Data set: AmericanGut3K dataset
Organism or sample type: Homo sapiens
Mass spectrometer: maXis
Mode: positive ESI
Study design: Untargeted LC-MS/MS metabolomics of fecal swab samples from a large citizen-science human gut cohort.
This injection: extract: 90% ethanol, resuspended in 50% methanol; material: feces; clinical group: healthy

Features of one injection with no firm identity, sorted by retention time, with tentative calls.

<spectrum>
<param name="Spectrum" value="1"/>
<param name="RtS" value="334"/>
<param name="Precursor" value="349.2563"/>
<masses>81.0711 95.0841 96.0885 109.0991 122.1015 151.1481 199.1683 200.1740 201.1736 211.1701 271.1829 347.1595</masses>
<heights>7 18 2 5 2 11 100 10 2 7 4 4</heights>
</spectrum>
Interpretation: Formula candidates: C18H37O6+ (score 0.46, explains 47%). Small ions: 95.0841 C7H11+.

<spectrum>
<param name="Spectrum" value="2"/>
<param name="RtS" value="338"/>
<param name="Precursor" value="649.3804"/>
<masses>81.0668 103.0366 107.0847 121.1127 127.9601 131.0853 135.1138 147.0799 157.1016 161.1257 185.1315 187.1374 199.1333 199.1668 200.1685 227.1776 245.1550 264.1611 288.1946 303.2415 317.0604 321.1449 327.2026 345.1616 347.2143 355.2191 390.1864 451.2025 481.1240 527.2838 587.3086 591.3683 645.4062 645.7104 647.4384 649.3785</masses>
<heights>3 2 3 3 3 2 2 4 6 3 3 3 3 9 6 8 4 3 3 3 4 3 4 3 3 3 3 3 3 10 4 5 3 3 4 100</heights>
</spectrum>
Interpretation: Small ions: 131.0853 C10H11+, 107.0847 C8H11+.

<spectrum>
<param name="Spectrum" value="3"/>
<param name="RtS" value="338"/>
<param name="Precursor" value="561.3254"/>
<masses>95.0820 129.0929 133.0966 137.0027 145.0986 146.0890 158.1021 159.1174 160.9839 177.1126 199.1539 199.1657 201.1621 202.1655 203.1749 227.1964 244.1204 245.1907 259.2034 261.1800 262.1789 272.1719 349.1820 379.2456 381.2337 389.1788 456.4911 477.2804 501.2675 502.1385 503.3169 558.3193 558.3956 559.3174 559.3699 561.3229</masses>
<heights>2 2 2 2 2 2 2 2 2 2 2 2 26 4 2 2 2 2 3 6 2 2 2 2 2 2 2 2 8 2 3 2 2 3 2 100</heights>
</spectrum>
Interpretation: C26H50NaO11+; most likely C26H50O11 as [M+Na]+. No structure assigned. This scan alone may not settle the call. Estimated probability 0.87.
Candidates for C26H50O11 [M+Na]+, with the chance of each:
- CCCCCCCCCC(=O)OCCOCCOCCOCCOCCOCCOCCOCC(=O)O, p=0.38
- none of these, p=0.62
Fragment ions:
- m/z 145.0986 C11H13+
- m/z 201.1621 C15H21+
- m/z 259.2034 C18H27O+
- m/z 261.1800 C15H26NaO2+

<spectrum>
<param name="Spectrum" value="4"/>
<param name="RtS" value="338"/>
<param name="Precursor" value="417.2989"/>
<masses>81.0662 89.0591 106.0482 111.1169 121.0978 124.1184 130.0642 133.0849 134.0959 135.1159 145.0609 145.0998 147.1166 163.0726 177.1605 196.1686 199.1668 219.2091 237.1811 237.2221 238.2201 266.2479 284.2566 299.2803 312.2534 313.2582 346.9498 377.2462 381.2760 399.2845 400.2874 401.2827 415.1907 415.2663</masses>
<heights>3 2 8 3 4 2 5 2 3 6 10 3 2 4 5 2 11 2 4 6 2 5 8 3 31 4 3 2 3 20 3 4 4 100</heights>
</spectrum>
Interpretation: Best ion formula, uncertain: C26H41O4+. This scan alone may not settle the call. Some main peaks are unassigned, so the spectrum may be mixed.

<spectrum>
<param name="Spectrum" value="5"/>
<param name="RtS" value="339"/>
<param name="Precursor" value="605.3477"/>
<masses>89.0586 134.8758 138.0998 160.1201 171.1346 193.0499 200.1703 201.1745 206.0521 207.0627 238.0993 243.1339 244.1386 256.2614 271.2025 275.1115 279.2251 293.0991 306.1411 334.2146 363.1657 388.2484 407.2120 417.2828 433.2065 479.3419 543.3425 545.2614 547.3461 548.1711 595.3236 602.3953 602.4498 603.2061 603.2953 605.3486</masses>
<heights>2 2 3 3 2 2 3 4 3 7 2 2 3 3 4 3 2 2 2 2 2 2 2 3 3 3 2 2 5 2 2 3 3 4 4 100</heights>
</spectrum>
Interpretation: The ion is C28H54NaO12+. This scan alone may not settle the call.

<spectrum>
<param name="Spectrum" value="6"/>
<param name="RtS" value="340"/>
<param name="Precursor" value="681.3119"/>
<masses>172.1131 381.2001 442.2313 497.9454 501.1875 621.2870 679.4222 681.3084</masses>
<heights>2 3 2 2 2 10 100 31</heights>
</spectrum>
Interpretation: Best ion formula, uncertain: C32H50NaO14+. This scan alone may not settle the call. Some main peaks are unassigned, so the spectrum may be mixed.

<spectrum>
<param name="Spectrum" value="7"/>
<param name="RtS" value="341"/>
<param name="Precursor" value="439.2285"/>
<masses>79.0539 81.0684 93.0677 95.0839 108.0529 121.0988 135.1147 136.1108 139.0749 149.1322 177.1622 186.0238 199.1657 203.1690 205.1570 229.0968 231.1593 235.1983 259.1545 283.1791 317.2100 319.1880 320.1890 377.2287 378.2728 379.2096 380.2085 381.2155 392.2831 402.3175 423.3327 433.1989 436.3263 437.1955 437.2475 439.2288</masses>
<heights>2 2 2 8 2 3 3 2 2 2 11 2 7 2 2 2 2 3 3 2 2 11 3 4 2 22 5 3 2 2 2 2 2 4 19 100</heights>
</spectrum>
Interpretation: The ion is C21H36NaO8+. This scan alone may not settle the call. Estimated probability 0.92.
Fragment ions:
- m/z 79.0539 C6H7+
- m/z 81.0684 C6H9+
- m/z 95.0839 C7H11+
- m/z 121.0988 C9H13+
- m/z 135.1147 C10H15+
- m/z 139.0749 C8H11O2+
- m/z 149.1322 C11H17+
- m/z 177.1622 C13H21+
- m/z 205.1570 C14H21O+
- m/z 317.2100 C20H29O3+
- m/z 319.1880 C19H27O4+
- m/z 377.2287 C20H34NaO5+ (loss of CH2O3)
- m/z 379.2096 C21H31O6+ (loss of H5NaO2)
- m/z 439.2288 C21H36NaO8+ precursor

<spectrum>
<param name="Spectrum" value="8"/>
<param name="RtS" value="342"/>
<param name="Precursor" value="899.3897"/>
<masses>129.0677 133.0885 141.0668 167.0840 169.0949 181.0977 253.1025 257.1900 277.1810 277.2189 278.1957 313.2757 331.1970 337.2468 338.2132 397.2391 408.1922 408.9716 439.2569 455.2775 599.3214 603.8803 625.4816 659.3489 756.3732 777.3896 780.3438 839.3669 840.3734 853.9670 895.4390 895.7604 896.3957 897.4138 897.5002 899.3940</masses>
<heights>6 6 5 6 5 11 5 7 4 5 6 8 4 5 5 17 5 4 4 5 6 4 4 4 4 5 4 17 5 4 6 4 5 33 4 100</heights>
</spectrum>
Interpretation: Neutral losses: C2H4O2 to 839.3669.

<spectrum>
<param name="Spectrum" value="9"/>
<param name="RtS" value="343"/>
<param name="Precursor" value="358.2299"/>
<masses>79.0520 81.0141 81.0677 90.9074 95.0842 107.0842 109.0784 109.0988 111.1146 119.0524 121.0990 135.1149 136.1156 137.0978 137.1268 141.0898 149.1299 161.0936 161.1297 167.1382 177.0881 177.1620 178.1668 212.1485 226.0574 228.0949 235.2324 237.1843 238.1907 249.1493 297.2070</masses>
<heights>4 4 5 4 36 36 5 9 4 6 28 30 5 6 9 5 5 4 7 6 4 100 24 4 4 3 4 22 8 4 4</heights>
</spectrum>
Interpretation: Small ions: 107.0842 C8H11+, 95.0842 C7H11+.

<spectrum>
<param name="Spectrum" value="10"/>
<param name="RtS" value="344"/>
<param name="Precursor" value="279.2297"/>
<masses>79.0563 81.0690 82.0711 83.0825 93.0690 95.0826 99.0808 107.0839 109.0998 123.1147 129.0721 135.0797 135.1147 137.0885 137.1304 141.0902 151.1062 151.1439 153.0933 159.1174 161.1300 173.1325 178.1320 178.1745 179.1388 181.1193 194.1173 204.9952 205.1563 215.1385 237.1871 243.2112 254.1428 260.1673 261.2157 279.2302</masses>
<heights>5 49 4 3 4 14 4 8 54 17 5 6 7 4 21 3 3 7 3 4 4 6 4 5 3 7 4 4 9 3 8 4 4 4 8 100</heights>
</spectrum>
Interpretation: C18H31O2+; most likely C18H30O2 as [M+H]+. No structure assigned. Class: Fatty Acyls. Estimated probability 0.73.
Fragment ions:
- m/z 81.0690 C6H9+
- m/z 93.0690 C7H9+
- m/z 107.0839 C8H11+
- m/z 109.0998 C8H13+
- m/z 123.1147 C9H15+
- m/z 135.0797 C9H11O+
- m/z 135.1147 C10H15+
- m/z 137.1304 C10H17+
- m/z 141.0902 C8H13O2+
- m/z 161.1300 C12H17+
- m/z 181.1193 C11H17O2+ (loss of C7H14)
- m/z 205.1563 C14H21O+ (loss of C4H10O)
- m/z 279.2302 C18H31O2+ precursor

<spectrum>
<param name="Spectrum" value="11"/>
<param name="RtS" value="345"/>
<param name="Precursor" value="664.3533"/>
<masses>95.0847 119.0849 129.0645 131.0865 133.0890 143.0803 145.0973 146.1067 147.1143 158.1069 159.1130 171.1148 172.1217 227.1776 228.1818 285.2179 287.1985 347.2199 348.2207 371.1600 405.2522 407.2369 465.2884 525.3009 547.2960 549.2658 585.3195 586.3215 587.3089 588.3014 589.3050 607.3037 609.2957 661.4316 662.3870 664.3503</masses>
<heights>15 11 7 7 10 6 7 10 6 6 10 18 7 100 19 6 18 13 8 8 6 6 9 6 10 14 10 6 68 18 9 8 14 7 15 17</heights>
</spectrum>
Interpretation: Best ion formula, uncertain: C31H54NO14+. Another ion of the same compound would help confirm this. Estimated probability 0.76.
Fragment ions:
- m/z 95.0847 C7H11+
- m/z 119.0849 C9H11+
- m/z 147.1143 C11H15+
- m/z 171.1148 C13H15+
- m/z 227.1776 C17H23+
- m/z 285.2179 C20H29O+
- m/z 287.1985 C19H27O2+
- m/z 347.2199 C21H31O4+
- m/z 407.2369 C23H35O6+
- m/z 525.3009 C28H45O9+
- m/z 547.2960 C26H45NO11+•
- m/z 549.2658 C29H41O10+
- m/z 585.3195 C30H49O11+ (loss of CH5NO3)
- m/z 609.2957 C27H47NO14+•
- m/z 664.3503 C31H54NO14+ precursor

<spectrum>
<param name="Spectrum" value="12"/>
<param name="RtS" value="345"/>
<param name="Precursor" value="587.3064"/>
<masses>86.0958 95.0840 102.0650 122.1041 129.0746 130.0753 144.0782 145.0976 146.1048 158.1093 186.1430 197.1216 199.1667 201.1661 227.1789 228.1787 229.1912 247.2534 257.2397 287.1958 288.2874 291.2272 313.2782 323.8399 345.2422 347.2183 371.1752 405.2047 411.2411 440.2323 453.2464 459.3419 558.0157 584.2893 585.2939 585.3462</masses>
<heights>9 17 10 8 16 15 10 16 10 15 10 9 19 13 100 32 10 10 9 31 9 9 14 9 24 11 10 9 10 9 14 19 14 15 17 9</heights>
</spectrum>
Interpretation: Best ion formula, uncertain: C29H47O12+. This scan alone may not settle the call.

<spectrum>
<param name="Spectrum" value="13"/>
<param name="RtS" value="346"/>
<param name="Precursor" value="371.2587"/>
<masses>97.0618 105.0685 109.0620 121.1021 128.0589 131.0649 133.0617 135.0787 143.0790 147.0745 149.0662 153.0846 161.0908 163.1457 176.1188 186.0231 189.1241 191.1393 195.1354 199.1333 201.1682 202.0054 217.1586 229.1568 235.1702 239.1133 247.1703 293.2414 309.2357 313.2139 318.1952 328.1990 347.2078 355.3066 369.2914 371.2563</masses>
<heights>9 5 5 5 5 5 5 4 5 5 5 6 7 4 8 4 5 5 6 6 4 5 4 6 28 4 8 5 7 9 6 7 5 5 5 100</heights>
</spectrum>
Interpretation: The ion is C24H35O3+. This scan alone may not settle the call.

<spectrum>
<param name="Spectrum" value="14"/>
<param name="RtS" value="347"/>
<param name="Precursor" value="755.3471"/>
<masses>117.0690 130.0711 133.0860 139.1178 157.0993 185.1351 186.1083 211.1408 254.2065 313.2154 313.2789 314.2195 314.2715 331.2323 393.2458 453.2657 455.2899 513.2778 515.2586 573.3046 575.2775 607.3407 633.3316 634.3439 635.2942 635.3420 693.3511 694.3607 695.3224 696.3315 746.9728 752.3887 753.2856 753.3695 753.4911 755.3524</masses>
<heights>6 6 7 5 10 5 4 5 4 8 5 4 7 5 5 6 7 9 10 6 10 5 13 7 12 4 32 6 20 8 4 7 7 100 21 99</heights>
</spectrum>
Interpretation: Neutral losses: C2H4O2 to 695.3224. Small ions: 157.0993 C12H13+, 117.0690 C9H9+.

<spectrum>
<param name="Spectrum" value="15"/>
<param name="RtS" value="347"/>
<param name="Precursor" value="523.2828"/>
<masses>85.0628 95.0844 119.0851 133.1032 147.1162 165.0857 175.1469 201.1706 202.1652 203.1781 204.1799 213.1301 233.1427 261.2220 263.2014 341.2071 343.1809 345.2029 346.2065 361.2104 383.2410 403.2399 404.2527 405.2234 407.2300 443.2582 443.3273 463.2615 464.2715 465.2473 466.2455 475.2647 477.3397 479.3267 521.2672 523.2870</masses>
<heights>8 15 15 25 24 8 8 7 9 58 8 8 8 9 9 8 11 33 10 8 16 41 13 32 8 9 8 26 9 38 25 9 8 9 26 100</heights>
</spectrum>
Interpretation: Best ion formula, uncertain: C26H44NaO9+. This scan alone may not settle the call. Estimated probability 0.80.
Fragment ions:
- m/z 85.0628 C5H9O+
- m/z 95.0844 C7H11+
- m/z 119.0851 C9H11+
- m/z 147.1162 C11H15+
- m/z 175.1469 C13H19+
- m/z 203.1781 C15H23+
- m/z 341.2071 C20H30NaO3+
- m/z 383.2410 C21H35O6+
- m/z 403.2399 C22H36NaO5+
- m/z 404.2527 C24H36O5+•
- m/z 463.2615 C24H40NaO7+ (loss of C2H4O2)
- m/z 475.2647 C25H40NaO7+ (loss of CH4O2)
- m/z 523.2870 C26H44NaO9+ precursor

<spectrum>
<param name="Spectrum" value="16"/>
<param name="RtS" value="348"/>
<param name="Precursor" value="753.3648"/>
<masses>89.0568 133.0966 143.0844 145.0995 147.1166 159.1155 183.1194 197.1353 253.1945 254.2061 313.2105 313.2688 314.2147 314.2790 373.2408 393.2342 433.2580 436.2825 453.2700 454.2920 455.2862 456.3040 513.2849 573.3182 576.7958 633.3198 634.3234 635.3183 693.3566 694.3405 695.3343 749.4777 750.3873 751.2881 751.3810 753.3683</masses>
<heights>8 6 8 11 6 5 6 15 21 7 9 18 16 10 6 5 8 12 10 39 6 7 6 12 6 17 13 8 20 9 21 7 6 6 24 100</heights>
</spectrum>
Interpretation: Small ions: 159.1155 C12H15+, 145.0995 C11H13+, 143.0844 C11H11+.
